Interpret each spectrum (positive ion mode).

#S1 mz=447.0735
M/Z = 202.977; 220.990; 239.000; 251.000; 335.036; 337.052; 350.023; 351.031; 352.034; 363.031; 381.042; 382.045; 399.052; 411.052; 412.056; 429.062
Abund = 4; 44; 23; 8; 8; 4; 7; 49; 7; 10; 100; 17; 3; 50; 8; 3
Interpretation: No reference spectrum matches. Ranked ion formulas (unconfirmed): C20H16N4NaO5S+ (score 0.09, explains 94%). Mass differences fit 2 H2O to 411.052. Retention time: 1.9 min.

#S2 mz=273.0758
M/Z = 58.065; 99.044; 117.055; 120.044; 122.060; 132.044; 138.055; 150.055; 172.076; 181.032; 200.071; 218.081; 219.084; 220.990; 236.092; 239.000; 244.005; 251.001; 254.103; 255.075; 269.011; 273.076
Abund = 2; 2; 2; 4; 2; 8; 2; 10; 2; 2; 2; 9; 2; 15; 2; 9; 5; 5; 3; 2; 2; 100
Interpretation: The ion is C15H13O5+. This scan alone may not settle the call. Retention time: 1.9 min.

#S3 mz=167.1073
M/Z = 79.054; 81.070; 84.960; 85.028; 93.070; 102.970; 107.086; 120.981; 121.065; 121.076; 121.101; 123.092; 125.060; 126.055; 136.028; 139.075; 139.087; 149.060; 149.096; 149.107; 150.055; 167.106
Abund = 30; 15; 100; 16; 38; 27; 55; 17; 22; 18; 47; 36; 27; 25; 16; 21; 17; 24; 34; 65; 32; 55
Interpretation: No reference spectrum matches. No confident formula. Mass differences fit H2O to 149.096, C3H6 to 125.060, C2H6O to 121.065, C2H4O2 to 107.086. Fragments with one fitting formula: 149.096 C10H13O+, 139.087 C7H11N2O+, 125.060 C7H9O2+, 121.076 C7H9N2+, 121.065 C8H9O+, 107.086 C8H11+, 93.070 C7H9+, 85.028 C4H5O2+, 81.070 C6H9+, 79.054 C6H7+. Retention time: 2.0 min.

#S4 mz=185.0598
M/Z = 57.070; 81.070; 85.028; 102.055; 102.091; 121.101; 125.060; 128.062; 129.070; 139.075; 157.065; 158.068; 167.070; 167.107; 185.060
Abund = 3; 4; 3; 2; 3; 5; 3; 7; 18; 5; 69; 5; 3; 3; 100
annotation = -; -; C4H5O2+; -; -; -; -; C10H8+•; C10H9+ loss of C2O2; -; C11H9O+ loss of CO; -; -; -; precursor
Interpretation: Likely formula C12H8O2 ([M+H]+, ion C12H9O2+). Retention time: 2.0 min.

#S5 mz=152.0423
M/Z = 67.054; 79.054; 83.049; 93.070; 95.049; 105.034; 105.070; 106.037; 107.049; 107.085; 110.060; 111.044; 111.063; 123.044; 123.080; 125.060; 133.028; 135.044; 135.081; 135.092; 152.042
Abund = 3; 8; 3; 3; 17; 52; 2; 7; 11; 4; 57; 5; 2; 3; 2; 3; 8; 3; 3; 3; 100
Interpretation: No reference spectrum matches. No confident formula. Retention time: 2.0 min.

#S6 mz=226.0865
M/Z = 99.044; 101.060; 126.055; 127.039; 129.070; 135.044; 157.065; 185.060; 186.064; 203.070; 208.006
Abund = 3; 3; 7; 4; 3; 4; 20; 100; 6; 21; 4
annotation = -; -; C6H8NO2+; -; -; C8H7O2+ loss of C6H5N; C11H9O+ loss of C3H3NO; C12H9O2+ loss of C2H3N; -; -; -
Interpretation: Best ion formula, uncertain: C14H12NO2+. Retention time: 2.0 min.

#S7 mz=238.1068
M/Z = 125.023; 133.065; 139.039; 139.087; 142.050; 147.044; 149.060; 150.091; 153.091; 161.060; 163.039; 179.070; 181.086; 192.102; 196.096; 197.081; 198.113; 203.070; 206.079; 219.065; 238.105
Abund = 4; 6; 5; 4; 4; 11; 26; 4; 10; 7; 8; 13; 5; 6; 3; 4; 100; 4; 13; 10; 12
annotation = -; C9H9O+; C7H7O3+ loss of C5H9NO; -; -; C9H7O2+ loss of C3H9NO2; C9H9O2+ loss of C3H7NO2; -; C9H13O2+ loss of C3H3NO2; C10H9O2+ loss of C2H7NO2; C9H7O3+ loss of C3H9NO; C10H11O3+ loss of C2H5NO; C10H13O3+ loss of C2H3NO; C11H14NO2+ loss of CH2O2; -; C10H13O4+ loss of C2H3N; -; -; -; -; precursor
Interpretation: Likely formula C12H15NO4 ([M+H]+, ion C12H16NO4+). This scan alone may not settle the call. Retention time: 2.0 min.

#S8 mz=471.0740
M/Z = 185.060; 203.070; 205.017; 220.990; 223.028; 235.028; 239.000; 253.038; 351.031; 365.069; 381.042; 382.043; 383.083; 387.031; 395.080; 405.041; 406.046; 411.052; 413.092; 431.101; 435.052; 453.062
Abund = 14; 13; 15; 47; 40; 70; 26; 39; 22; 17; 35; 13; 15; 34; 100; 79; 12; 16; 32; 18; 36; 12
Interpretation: Reads as metal adduct ion. Retention time: 2.1 min.

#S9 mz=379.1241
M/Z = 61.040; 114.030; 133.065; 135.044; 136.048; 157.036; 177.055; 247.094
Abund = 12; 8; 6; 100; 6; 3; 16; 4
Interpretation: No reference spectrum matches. Ranked ion formulas (unconfirmed): C12H25N2NaO8P+ (score 0.15, explains 87%). Retention time: 2.1 min.

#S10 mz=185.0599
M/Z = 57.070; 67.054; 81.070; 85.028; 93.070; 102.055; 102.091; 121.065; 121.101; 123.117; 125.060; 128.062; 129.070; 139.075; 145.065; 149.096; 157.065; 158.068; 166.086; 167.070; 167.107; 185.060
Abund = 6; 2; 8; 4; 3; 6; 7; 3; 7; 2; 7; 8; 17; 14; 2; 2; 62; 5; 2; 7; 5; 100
annotation = -; -; -; C4H5O2+; -; -; -; -; -; -; -; C10H8+•; C10H9+ loss of C2O2; -; -; -; C11H9O+ loss of CO; -; -; -; -; precursor
Interpretation: Likely formula C12H8O2 ([M+H]+, ion C12H9O2+). Retention time: 2.2 min.

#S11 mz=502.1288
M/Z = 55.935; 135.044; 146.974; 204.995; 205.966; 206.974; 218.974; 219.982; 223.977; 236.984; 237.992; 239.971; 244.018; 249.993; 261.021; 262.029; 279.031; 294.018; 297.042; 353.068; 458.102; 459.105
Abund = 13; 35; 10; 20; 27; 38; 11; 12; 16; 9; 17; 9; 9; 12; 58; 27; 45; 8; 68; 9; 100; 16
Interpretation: Likely iron adduct ion: FeC16H34N2O10S+. Retention time: 2.2 min.

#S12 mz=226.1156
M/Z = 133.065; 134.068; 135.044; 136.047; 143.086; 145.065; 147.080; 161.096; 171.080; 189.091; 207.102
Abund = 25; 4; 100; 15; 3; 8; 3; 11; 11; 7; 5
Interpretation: Likely formula C12H16O4 ([M+H]+, ion C12H17O4+). The selected precursor is its M+1 isotope peak. Retention time: 2.3 min.

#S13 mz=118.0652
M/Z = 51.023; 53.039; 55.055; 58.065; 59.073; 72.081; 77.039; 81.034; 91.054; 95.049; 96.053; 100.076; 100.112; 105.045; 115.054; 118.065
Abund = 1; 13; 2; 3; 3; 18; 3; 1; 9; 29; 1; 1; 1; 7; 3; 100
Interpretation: The ion is C8H8N+. Retention time: 2.3 min.

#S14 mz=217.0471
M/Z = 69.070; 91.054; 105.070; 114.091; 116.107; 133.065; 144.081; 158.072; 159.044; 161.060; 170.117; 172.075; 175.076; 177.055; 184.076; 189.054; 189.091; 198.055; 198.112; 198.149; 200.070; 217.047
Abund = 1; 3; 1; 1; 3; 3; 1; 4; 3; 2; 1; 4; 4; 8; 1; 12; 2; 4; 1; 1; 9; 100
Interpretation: The ion is C10H10NaO4+. Another ion of the same compound would help confirm this. Retention time: 2.5 min.

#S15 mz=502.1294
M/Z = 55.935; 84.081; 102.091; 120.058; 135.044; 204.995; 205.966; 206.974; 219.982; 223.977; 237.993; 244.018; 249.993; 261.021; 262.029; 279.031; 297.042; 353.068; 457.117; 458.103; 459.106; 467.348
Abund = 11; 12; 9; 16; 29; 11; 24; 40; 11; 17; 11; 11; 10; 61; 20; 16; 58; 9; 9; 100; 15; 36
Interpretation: Likely iron adduct ion: FeC16H34N2O10S+. Retention time: 2.6 min.

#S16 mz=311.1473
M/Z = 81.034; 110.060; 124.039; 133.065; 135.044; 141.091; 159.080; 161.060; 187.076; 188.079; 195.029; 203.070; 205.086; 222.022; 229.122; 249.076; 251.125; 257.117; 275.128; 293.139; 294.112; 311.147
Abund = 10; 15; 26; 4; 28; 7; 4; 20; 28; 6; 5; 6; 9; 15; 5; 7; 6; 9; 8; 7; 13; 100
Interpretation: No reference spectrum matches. No confident formula. Mass differences fit C2H4O2 to 251.125. Fragments with one fitting formula: 141.091 C8H13O2+, 124.039 C6H6NO2+, 110.060 C6H8NO+, 81.034 C5H5O+. Retention time: 2.8 min.

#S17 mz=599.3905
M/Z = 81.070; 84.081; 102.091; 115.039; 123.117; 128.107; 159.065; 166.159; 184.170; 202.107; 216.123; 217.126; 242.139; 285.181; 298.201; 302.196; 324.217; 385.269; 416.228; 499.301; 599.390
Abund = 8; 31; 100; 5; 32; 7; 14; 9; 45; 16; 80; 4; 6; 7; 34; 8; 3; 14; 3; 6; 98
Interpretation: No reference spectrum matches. Ranked ion formulas (unconfirmed): C31H55N2O9+ (score 0.66, explains 98%). Assuming C31H55N2O9+: assigned ions: 499.301 C25H43N2O8+, 385.269 C20H37N2O5+, 302.196 C15H28NO5+, 298.201 C16H28NO4+, 285.181 C14H25N2O4+, 242.139 C12H20NO4+, 216.123 C10H18NO4+, 202.107 C9H16NO4+, 184.170 C11H22NO+, 166.159 C11H20N+, 159.065 C7H11O4+, 128.107 C7H14NO+, 123.117 C9H15+, 115.039 C5H7O3+, 102.091 C5H12NO+, 84.081 C5H10N+, 81.070 C6H9+. Retention time: 2.9 min.

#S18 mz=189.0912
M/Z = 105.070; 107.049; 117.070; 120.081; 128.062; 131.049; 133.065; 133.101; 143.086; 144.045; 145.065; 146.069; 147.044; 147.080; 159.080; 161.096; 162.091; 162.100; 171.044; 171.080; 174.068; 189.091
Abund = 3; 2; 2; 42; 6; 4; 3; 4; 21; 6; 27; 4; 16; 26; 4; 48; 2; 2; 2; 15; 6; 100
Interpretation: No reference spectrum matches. No confident formula. Mass differences fit CO to 161.096, C2H2O to 147.080, C3H6 to 147.044, CH2O2 to 143.086. Fragments with one fitting formula: 143.086 C11H11+, 133.101 C10H13+, 120.081 C8H10N+, 105.070 C8H9+. Retention time: 2.9 min.

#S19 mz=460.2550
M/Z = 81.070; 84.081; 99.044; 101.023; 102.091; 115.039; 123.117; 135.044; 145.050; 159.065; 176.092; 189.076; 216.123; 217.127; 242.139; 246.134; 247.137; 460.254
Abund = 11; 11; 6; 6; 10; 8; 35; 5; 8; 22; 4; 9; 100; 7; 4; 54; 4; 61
annotation = C6H9+; C5H10N+; C5H7O2+; C4H5O3+; C5H12NO+; C5H7O3+; C9H15+; C8H7O2+; C6H9O4+; C7H11O4+; -; C8H13O5+; C10H18NO4+; -; C12H20NO4+; C11H20NO5+; -; precursor
Interpretation: Best ion formula, uncertain: C22H38NO9+. Retention time: 2.9 min.

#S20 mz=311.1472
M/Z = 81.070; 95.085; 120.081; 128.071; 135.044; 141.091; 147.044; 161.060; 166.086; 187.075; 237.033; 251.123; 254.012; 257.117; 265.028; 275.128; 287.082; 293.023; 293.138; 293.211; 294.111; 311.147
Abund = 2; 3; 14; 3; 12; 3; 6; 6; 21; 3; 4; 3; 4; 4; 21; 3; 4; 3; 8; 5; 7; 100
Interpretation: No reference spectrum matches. No confident formula. Mass differences fit 3 H2O to 257.117. Fragments with one fitting formula: 166.086 C9H12NO2+, 141.091 C8H13O2+, 128.071 C6H10NO2+, 120.081 C8H10N+, 95.085 C7H11+, 81.070 C6H9+. Retention time: 2.9 min.

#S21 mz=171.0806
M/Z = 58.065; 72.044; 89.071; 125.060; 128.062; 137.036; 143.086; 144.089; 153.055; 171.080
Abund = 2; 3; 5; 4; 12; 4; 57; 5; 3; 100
annotation = -; -; -; -; C10H8+•; -; C11H11+ loss of CO; -; -; precursor
Interpretation: Likely formula C12H10O ([M+H]+, ion C12H11O+). Retention time: 3.0 min.

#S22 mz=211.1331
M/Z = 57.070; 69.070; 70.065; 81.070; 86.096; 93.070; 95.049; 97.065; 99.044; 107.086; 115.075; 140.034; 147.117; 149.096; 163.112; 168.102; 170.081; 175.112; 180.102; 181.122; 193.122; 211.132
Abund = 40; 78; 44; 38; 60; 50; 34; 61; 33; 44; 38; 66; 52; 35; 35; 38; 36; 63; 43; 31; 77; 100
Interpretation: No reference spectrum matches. No confident formula. Mass differences fit H2O to 193.122, CH2O to 181.122, 2 H2O to 175.112, CH2O2 + H2O to 147.117. Fragments with one fitting formula: 163.112 C11H15O+, 149.096 C10H13O+, 147.117 C11H15+, 115.075 C6H11O2+, 107.086 C8H11+, 99.044 C5H7O2+, 97.065 C6H9O+, 95.049 C6H7O+, 93.070 C7H9+, 86.096 C5H12N+, 81.070 C6H9+, 69.070 C5H9+, 57.070 C4H9+. Retention time: 3.0 min.

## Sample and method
Sample origin: Alternaria
Acquired on: Q Exactive
Method: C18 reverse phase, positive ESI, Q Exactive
Extract: ethyl acetate
Material: fungal culture extract
Time: 3 weeks
Project: Chemical and Genetic Fungal Diversity
